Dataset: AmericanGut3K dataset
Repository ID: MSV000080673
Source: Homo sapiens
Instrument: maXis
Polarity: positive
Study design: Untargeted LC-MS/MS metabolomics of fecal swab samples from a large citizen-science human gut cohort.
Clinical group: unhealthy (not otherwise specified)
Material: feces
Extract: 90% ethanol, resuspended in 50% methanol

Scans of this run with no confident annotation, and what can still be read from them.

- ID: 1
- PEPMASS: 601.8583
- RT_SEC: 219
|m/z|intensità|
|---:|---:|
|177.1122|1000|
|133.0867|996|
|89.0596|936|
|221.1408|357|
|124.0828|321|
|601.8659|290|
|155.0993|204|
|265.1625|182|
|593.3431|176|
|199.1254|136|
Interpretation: Low-mass fragments fit 89.0596 C4H9O2+. Commonly read as 89.0596 (polyethylene glycol unit), though other structures fit.

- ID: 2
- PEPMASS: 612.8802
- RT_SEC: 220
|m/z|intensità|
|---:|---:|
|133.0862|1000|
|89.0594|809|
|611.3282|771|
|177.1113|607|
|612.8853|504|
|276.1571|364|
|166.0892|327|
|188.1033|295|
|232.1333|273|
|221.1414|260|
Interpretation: Low-mass fragments fit 133.0862 C6H13O3+, 89.0594 C4H9O2+. Commonly read as 133.0862 (polyethylene glycol unit), 89.0594 (polyethylene glycol unit), though other structures fit.

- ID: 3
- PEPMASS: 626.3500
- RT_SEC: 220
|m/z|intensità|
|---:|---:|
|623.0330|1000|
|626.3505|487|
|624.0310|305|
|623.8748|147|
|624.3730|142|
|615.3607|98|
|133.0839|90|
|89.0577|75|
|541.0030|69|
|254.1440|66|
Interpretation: Ion formula probably C30H53NNaO11+. Another ion of the same compound would help confirm this. Some main peaks are unassigned, so the spectrum may be mixed.

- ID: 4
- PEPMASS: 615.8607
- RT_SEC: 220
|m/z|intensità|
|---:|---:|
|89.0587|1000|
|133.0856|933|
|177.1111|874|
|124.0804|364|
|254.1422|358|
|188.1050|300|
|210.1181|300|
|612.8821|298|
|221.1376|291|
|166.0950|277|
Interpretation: Low-mass fragments fit 89.0587 C4H9O2+. Commonly read as 89.0587 (polyethylene glycol unit), though other structures fit.

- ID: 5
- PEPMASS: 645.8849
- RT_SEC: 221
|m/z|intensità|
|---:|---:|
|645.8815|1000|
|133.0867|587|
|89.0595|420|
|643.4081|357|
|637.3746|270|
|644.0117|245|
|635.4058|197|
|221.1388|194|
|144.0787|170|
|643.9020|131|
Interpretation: Low-mass fragments fit 133.0867 C6H13O3+, 89.0595 C4H9O2+. Commonly read as 133.0867 (polyethylene glycol unit), 89.0595 (polyethylene glycol unit), though other structures fit.

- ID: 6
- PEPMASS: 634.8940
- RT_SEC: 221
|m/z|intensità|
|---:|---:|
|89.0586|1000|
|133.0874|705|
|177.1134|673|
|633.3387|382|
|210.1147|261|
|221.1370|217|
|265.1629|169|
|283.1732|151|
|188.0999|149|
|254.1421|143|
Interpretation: Low-mass fragments fit 89.0586 C4H9O2+. Commonly read as 89.0586 (polyethylene glycol unit), though other structures fit.

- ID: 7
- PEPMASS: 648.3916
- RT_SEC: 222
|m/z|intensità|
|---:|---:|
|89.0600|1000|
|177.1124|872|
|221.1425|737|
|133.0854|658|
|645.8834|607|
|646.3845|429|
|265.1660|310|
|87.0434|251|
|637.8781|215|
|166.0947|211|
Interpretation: Ion formula probably C32H58NO12+. This scan alone may not settle the call.

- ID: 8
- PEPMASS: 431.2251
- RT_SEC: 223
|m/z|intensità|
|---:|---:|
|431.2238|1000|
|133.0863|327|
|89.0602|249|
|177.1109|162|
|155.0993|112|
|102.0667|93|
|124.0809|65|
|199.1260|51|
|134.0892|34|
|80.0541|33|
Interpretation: C19H36NaO9+; most likely C19H36O9 as [M+Na]+. No structure assigned. Another ion of the same compound would help confirm this.
Assigned peaks: 89.0602 C4H9O2+; 133.0863 C6H13O3+; 177.1109 C8H17O4+; 431.2238 C19H36NaO9+ (precursor)
